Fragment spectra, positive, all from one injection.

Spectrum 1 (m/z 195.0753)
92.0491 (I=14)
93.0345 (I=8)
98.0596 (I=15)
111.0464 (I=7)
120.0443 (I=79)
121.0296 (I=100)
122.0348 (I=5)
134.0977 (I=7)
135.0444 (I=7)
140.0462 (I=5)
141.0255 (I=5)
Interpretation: Composition C9H11N2O3+; not identified further. A better scan would help confirm this. Estimated probability 0.96. tR 0.8 min.
Peak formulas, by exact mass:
- 135.0444 C8H7O2+
- 120.0443 C7H6NO+
- 98.0596 C5H8NO+
- 92.0491 C6H6N+

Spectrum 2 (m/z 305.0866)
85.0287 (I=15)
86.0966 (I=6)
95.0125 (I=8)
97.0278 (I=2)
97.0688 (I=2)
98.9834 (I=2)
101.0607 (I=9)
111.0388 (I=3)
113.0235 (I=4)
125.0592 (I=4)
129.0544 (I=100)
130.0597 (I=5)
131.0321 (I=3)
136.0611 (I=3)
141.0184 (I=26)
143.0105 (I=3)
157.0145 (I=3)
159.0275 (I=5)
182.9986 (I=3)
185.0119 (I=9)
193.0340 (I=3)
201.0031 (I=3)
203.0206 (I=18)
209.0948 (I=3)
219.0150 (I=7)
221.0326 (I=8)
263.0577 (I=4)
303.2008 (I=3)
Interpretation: Tentative composition C12H17O9+. A better scan would help confirm this. Estimated probability 0.79. tR 0.7 min.
Peak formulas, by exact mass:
- 141.0184 C6H5O4+
- 129.0544 C6H9O3+
- 125.0592 C7H9O2+
- 113.0235 C5H5O3+
- 95.0125 C5H3O2+
- 85.0287 C4H5O2+

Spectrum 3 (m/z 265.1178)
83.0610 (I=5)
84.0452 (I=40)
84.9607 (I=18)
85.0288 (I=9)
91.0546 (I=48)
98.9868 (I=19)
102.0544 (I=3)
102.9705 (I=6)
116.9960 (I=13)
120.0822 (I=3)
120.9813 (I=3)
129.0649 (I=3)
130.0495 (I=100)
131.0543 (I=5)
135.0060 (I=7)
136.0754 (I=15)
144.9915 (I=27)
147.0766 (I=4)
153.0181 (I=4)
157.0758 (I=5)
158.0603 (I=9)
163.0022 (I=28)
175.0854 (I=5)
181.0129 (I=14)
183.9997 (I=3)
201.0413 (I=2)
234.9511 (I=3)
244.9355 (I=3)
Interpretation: [M+H]+ of C13H16N2O4; probably Phenylacetylglutamine, NC(=O)CCC(NC(=O)Cc1ccccc1)C(=O)O or a near isomer. Estimated probability 0.87. tR 2.1 min.
Peak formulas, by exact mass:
- 175.0854 C10H11N2O+
- 158.0603 C10H8NO+
- 157.0758 C10H9N2+
- 147.0766 C5H11N2O3+
- 136.0754 C8H10NO+
- 130.0495 C5H8NO3+
- 91.0546 C7H7+
- 85.0288 C4H5O2+
- 84.0452 C4H6NO+
- 83.0610 C4H7N2+
Ranked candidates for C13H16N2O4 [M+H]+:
- Phenylacetylglutamine, NC(=O)CCC(NC(=O)Cc1ccccc1)C(=O)O: 44%
- something else: 56%

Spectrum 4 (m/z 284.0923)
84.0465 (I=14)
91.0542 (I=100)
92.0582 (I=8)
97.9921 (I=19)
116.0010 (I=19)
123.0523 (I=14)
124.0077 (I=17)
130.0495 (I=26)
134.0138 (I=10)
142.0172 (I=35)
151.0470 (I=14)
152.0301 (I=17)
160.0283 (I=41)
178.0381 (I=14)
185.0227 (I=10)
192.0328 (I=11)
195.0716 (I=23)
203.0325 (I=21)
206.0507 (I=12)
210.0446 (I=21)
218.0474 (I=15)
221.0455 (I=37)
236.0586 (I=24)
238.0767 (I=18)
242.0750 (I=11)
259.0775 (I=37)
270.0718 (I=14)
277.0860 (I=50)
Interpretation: Fragments with one fitting formula: 130.0495 C5H8NO3+, 91.0542 C7H7+. Often a marker: 91.0542 (benzyl or tropylium); isomers are possible. tR 1.6 min.

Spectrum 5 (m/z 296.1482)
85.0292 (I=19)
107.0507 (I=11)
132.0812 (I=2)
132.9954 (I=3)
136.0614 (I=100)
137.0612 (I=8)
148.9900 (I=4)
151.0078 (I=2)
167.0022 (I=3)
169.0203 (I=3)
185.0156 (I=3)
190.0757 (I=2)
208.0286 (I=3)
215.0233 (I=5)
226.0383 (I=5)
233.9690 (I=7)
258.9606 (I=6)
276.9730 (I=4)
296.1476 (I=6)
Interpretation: Tentative composition C15H22NO5+. A better scan would help confirm this. tR 0.9 min.

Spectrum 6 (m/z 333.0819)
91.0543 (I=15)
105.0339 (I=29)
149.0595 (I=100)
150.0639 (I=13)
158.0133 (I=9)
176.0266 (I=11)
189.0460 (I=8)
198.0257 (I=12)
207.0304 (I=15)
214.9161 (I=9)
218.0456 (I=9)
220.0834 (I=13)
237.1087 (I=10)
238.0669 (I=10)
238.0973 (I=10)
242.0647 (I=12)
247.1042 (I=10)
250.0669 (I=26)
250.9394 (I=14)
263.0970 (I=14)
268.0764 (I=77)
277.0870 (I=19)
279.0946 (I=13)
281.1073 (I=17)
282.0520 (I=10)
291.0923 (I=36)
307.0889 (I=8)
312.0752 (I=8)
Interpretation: Likely calcium adduct ion: CaC14H19N3O2S+. Estimated probability 0.56. tR 1.9 min.

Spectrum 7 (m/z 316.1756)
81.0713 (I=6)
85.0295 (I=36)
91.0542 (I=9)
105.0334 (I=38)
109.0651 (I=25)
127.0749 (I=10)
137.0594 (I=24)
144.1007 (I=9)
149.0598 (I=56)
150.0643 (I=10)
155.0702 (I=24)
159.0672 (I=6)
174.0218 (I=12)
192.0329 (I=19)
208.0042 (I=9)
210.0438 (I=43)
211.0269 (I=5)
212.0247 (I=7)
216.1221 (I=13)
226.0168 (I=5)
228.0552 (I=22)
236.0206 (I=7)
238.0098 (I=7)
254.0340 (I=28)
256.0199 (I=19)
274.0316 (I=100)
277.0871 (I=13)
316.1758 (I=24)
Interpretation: Composition C15H26NO6+; not identified further. A better scan would help confirm this. Some main peaks are unassigned, so the spectrum may be mixed. tR 1.6 min.

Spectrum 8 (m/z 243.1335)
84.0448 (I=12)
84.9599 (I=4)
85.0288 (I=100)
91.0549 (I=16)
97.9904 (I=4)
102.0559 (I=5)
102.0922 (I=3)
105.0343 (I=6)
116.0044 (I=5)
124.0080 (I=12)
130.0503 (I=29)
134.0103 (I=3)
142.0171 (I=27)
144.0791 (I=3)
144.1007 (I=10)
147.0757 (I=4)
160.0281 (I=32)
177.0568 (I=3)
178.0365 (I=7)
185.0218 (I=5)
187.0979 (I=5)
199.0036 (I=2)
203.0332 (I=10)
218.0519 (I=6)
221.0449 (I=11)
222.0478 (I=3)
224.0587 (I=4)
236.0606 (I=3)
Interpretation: Tentative composition C11H19N2O4+. Estimated probability 0.74. tR 1.7 min.
Peak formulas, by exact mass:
- 147.0757 C5H11N2O3+
- 144.1007 C7H14NO2+
- 130.0503 C5H8NO3+
- 105.0343 C7H5O+
- 91.0549 C7H7+
- 85.0288 C4H5O2+
- 84.0448 C4H6NO+
Ranked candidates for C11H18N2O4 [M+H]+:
- 5-amino-2-(hex-2-enoylamino)-5-oxopentanoic acid, CCCC=CC(=O)NC(CCC(N)=O)C(=O)O (in silico): 11%
- something else: 89%

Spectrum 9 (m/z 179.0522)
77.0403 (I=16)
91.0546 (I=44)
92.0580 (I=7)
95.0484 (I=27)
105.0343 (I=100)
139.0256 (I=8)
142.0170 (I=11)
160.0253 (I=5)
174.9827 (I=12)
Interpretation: Tentative formulas, best first: C10H11OS+ 0.56. The first would be C10H10OS as [M+H]+. If C10H11OS+: peaks explained: 105.0343 C7H5O+, 95.0484 C6H7O+, 91.0546 C7H7+. tR 1.7 min.

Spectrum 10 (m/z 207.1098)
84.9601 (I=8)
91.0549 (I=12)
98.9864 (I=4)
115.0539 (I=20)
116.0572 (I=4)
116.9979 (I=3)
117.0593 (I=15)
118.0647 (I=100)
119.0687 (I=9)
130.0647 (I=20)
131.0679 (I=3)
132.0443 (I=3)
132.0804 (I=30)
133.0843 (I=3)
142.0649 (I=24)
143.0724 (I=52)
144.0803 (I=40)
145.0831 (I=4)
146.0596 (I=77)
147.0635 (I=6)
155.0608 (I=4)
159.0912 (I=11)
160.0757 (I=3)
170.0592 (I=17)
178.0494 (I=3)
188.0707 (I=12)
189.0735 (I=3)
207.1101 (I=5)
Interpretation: Composition C9H16N2NaO2+; not identified further. This ion alone may not settle the call. Some main peaks are unassigned, so the spectrum may be mixed. tR 0.7 min.

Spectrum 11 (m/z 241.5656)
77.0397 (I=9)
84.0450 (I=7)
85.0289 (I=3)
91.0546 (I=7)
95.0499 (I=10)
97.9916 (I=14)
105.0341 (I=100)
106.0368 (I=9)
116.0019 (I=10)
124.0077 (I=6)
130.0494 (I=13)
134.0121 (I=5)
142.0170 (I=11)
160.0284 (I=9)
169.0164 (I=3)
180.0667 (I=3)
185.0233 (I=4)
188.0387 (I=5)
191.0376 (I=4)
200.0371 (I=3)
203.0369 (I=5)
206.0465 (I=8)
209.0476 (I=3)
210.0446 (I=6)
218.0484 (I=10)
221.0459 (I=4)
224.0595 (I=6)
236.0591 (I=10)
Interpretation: Not annotated. tR 1.7 min.

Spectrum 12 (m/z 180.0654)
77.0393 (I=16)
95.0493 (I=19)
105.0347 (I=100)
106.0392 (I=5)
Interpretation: Composition C9H10NO3+; not identified further. A better scan would help confirm this. tR 1.3 min.

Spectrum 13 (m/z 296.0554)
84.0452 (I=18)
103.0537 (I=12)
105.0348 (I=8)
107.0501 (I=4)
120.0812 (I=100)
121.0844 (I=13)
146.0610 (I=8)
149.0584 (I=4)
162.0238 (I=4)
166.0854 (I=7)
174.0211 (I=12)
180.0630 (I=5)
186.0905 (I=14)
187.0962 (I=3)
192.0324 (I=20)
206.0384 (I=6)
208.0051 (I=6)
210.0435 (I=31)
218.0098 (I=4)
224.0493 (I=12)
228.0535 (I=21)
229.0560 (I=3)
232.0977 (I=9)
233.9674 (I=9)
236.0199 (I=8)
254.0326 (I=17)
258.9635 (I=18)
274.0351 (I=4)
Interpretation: Likely calcium adduct ion: CaC10H14N3O5+. Estimated probability 0.51. tR 1.4 min.

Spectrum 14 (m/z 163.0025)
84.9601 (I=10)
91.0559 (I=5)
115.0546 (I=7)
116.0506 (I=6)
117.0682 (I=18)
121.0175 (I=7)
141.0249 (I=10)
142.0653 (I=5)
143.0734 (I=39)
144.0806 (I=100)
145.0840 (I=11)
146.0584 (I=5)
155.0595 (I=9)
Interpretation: Unassigned. tR 1.2 min.

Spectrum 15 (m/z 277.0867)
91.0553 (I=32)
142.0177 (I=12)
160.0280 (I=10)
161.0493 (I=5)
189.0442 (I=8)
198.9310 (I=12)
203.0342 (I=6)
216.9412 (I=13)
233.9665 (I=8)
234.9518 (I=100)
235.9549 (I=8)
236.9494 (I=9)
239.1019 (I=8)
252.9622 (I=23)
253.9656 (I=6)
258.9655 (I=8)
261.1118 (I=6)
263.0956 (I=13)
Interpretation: Reads as inorganic or metal-containing ion. Estimated probability 0.80. tR 1.8 min.

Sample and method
Organism: Homo sapiens
Mass spectrometer: impact
Study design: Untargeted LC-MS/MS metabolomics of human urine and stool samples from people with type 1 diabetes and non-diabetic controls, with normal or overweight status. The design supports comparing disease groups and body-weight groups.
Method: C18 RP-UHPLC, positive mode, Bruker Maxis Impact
Clinical group: type 1 diabetes
Material: Urine
Project: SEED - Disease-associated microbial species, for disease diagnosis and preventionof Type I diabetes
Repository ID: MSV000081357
